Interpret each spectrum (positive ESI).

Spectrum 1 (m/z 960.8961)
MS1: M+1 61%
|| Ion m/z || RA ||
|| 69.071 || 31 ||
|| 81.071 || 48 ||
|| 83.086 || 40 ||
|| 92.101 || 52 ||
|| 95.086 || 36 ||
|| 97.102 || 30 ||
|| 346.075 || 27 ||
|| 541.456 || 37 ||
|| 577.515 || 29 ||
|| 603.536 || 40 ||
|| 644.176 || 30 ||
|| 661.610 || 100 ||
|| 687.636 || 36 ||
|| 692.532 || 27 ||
Fragment formulas: 603.536 C39H71O4+, 95.086 C7H11+, 83.086 C6H11+, 81.071 C6H9+. The ion is C61H118NO6+. Retention time: 227 s. Energy setting: 30.

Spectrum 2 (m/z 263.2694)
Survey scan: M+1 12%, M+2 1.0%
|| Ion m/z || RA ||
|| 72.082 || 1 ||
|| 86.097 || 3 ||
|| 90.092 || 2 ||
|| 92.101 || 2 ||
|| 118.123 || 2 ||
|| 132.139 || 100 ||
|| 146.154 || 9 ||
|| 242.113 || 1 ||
Possibly a dimer of the ion at 132.139. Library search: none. No confident formula. Low-mass fragments fit 146.154 C8H20NO+, 132.139 C7H18NO+. Retention time: 222 s. Energy setting: 30.

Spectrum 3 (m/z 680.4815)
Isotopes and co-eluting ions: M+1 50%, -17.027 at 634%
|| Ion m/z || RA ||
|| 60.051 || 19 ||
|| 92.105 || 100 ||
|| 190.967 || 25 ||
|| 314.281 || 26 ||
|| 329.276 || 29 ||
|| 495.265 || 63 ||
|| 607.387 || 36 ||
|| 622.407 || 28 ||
The ion is C42H67NO4P+. Another ion of the same compound would help confirm this. Much of the strong signal is not assigned to this ion. Retention time: 232 s. Energy setting: 30.

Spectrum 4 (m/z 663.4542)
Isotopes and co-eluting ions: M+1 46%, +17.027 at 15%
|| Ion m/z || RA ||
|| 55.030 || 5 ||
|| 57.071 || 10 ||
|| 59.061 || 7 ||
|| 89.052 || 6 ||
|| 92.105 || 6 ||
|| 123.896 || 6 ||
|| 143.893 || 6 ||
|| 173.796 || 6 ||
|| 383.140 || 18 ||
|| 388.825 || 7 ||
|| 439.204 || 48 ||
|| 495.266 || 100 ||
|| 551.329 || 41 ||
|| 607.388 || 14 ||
The ion is C42H64O4P+. A better scan would help confirm this. Retention time: 227 s. Energy setting: 30.

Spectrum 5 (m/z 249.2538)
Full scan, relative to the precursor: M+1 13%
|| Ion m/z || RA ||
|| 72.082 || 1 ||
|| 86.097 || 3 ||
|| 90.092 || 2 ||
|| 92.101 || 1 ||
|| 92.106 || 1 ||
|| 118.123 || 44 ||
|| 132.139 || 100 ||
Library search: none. No confident formula. Low-mass fragments fit 132.139 C7H18NO+, 118.123 C6H16NO+. Retention time: 223 s. Energy setting: 30.

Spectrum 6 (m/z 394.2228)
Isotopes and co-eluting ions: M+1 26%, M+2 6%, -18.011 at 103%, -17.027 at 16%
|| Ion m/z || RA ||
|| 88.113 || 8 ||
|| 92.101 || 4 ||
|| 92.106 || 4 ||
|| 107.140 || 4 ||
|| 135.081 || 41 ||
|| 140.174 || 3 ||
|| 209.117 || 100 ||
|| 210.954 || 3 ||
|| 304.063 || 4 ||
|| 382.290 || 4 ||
The ion is C21H32NO6+. A better scan would help confirm this. Retention time: 224 s. Energy setting: 30.

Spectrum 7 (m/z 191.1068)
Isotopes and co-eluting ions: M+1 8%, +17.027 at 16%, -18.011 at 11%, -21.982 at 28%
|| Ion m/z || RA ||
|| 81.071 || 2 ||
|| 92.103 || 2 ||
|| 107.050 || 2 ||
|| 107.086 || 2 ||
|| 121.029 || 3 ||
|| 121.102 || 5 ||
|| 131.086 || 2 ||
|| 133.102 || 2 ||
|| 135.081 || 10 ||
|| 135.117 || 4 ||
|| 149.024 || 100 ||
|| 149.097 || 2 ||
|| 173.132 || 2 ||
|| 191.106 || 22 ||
The ion is C12H15O2+. Another ion of the same compound would help confirm this. Much of the strong signal is not assigned to this ion. Retention time: 223 s. Energy setting: 30.

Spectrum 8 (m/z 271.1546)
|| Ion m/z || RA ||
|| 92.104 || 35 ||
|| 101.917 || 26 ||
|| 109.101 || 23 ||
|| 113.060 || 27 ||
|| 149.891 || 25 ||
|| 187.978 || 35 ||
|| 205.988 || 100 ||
Tentative composition C14H23O5+. Another ion of the same compound would help confirm this. Much of the strong signal is not assigned to this ion. The spectrum may be mixed. Retention time: 232 s. Energy setting: 30.

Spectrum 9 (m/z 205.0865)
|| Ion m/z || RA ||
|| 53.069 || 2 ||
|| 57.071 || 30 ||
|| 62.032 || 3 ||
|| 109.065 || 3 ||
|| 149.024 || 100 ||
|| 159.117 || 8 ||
Peaks explained: 149.024 C8H5O3+, 57.071 C4H9+. Tentatively Monobutyl phthalate, CCCCOC(=O)c1ccccc1C(=O)O (C12H14O4, [M+H-H2O]+). Estimated probability 0.51. The spectrum may be mixed. Retention time: 231 s. Energy setting: 30.
Chance of each structure for C12H14O4 [M+H-H2O]+: Monobutyl phthalate, CCCCOC(=O)c1ccccc1C(=O)O (0.51); not listed (0.49)

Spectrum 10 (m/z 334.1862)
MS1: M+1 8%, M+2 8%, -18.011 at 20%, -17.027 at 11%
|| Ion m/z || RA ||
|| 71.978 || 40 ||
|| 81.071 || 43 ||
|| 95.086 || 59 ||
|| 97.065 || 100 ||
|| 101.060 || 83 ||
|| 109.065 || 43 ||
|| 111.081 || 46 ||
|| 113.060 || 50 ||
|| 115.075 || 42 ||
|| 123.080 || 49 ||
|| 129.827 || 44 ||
Ion C15H28NO7+, likely [M+NH4]+ of C15H24O7; structure open. Estimated probability 0.74. Retention time: 223 s. Energy setting: 30.

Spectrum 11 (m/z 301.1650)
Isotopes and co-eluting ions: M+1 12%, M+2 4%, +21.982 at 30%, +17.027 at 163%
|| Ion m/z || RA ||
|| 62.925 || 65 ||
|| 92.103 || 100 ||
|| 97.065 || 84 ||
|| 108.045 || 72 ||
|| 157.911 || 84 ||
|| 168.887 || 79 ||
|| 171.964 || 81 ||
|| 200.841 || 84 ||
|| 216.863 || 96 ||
Tentative composition C15H25O6+. Another ion of the same compound would help confirm this. Much of the strong signal is not assigned to this ion. Retention time: 229 s. Energy setting: 30.

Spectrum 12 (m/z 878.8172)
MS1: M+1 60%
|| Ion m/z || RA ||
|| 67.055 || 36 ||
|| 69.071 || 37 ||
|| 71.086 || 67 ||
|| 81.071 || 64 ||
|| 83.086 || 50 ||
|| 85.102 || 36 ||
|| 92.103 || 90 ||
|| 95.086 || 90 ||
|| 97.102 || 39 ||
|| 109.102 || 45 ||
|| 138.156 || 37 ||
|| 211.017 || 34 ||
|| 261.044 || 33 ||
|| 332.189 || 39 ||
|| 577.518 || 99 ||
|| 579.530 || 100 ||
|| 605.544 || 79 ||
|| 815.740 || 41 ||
Fragment formulas: 95.086 C7H11+, 83.086 C6H11+, 81.071 C6H9+, 71.086 C5H11+. The ion is C55H108NO6+. Estimated probability 1.00. Retention time: 229 s. Energy setting: 30.

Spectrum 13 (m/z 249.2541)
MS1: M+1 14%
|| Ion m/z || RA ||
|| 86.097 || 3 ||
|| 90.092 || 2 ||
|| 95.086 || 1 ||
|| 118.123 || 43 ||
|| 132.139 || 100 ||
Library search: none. No confident formula. Low-mass fragments fit 132.139 C7H18NO+, 118.123 C6H16NO+. Retention time: 233 s. Energy setting: 30.

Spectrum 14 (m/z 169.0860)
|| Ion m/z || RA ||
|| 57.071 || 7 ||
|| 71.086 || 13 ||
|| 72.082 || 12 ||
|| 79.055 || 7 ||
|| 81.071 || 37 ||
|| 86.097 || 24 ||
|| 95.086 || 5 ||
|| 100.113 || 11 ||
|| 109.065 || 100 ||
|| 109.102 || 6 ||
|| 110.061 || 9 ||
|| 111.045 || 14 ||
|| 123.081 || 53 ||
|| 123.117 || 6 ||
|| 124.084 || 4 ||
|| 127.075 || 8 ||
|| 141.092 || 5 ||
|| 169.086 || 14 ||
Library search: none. No confident formula. Mass differences fit CH2O2 to 123.081, C2H4O2 to 109.065. Low-mass fragments fit 111.045 C6H7O2+, 110.061 C6H8NO+, 109.065 C7H9O+, 81.071 C6H9+, 71.086 C5H11+. The spectrum may be mixed. Retention time: 222 s. Energy setting: 30.

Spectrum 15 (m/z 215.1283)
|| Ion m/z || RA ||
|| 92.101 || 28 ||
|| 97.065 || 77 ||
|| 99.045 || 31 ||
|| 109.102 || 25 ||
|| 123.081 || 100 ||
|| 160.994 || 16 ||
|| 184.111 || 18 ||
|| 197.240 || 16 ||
Assigned ions: 123.081 C8H11O+, 109.102 C8H13+, 99.045 C5H7O2+, 97.065 C6H9O+. Tentative composition C11H19O4+. Estimated probability 0.72. The spectrum may be mixed. Retention time: 228 s. Energy setting: 30.
Chance of each structure for C11H18O4 [M+H]+: COC1OC2(C)CC3CCCCC31OO2 (0.06); 2-((1S)-1-Hydroxypentyl)-4-methoxy-2,3-dihydropyran-6-one, CCCCC(O)C1CC(OC)=CC(=O)O1 (0.04); not listed (0.90)

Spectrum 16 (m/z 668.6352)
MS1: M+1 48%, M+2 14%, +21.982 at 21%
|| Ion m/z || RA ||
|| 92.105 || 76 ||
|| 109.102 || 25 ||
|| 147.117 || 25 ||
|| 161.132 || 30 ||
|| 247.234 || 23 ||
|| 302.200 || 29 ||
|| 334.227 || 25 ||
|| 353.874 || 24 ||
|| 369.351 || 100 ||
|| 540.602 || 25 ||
Main product ions: 147.117 C11H15+, 109.102 C8H13+. Tentative composition C45H82NO2+. Retention time: 228 s. Energy setting: 30.

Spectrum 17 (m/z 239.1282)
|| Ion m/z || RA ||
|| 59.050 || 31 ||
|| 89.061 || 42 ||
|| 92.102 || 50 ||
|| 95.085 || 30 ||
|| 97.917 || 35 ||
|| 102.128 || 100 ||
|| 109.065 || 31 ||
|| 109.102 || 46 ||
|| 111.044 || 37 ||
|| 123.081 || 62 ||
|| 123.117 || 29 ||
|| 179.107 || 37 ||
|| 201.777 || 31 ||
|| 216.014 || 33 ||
Tentative composition C13H19O4+. Possibly formed in the source. Estimated probability 0.71. The spectrum may be mixed. Retention time: 229 s. Energy setting: 30.

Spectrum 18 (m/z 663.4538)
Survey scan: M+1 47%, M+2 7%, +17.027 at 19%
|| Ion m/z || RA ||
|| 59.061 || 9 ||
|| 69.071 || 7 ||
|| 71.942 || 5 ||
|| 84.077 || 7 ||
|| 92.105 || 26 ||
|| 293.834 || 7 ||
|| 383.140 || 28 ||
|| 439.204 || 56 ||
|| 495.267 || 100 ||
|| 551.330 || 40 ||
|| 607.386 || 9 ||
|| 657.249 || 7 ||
Assigned ions: 551.330 C34H48O4P+, 69.071 C5H9+. The ion is C42H64O4P+. Retention time: 218 s. Energy setting: 30.

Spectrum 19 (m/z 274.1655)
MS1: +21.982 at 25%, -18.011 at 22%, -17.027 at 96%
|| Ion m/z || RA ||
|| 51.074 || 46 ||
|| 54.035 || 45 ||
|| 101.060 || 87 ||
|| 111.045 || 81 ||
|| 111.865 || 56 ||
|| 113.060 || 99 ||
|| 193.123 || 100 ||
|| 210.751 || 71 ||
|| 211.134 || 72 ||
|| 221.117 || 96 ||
Tentative composition C13H24NO5+. A better scan would help confirm this. Retention time: 230 s. Energy setting: 30.

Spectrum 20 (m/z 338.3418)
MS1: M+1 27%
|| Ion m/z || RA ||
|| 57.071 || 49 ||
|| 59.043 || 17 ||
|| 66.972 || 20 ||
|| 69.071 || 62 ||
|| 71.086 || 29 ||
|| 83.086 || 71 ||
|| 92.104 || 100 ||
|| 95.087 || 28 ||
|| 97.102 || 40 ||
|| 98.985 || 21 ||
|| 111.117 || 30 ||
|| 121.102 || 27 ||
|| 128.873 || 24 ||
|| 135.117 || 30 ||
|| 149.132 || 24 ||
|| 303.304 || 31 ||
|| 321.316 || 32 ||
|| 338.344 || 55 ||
Main product ions: 97.102 C7H13+, 83.086 C6H11+, 69.071 C5H9+, 57.071 C4H9+. The ion is C22H44NO+. Estimated probability 0.99. Retention time: 221 s. Energy setting: 30.

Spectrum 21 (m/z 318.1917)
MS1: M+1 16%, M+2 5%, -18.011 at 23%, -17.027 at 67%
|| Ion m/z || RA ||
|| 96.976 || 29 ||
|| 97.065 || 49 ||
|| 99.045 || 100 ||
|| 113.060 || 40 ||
Ion C15H28NO6+, likely [M+NH4]+ of C15H24O6; structure open. Estimated probability 0.77. Retention time: 227 s. Energy setting: 30.

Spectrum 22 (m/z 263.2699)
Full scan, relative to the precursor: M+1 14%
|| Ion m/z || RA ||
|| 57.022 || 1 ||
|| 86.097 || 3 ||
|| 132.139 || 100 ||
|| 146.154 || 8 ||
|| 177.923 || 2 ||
Possibly a dimer of the ion at 132.139. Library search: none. No confident formula. Low-mass fragments fit 146.154 C8H20NO+, 132.139 C7H18NO+. Retention time: 231 s. Energy setting: 30.

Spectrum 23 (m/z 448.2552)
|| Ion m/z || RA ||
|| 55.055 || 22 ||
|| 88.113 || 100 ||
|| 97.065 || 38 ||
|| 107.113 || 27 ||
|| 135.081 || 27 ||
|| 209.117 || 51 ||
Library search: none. No confident formula. Low-mass fragments fit 97.065 C6H9O+, 88.113 C5H14N+. The spectrum may be mixed. Retention time: 232 s. Energy setting: 30.

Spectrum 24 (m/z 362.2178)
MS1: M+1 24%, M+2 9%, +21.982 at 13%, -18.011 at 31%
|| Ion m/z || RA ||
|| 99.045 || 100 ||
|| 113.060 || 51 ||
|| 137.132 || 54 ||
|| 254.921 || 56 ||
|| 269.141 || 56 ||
Ion C17H32NO7+, likely [M+NH4]+ of C17H28O7; structure open. A better scan would help confirm this. Estimated probability 0.76. Retention time: 229 s. Energy setting: 30.
Chance of each structure for C17H28O7 [M+NH4]+: [6-oxo-6-(2-prop-2-enoyloxyethoxy)hexyl] 6-hydroxyhexanoate, C=CC(=O)OCCOC(=O)CCCCCOC(=O)CCCCCO (0.38); not listed (0.62)

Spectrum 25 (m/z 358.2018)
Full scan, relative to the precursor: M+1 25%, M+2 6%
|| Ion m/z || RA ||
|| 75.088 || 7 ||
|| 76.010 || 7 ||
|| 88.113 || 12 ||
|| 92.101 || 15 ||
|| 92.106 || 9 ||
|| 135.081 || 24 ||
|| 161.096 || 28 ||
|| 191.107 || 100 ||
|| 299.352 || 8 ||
The ion is C21H28NO4+. A better scan would help confirm this. Retention time: 225 s. Energy setting: 30.

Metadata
Species: Homo sapiens
Instrument: Thermo Q Exactive Orbitrap
Extract: methanol
Strain: A375
Material: melanoma cells
Method: positive ion mode, C18 reversed phase
This injection: chromatography: Reversed phase; Phenomenex Kinetex C18 (30 x 2.1mm,1.7 um)
Dataset: Ranolazine induced metabolic rewiring improves melanoma responses to targeted therapy and immunotherapy - lipidomics
Accession: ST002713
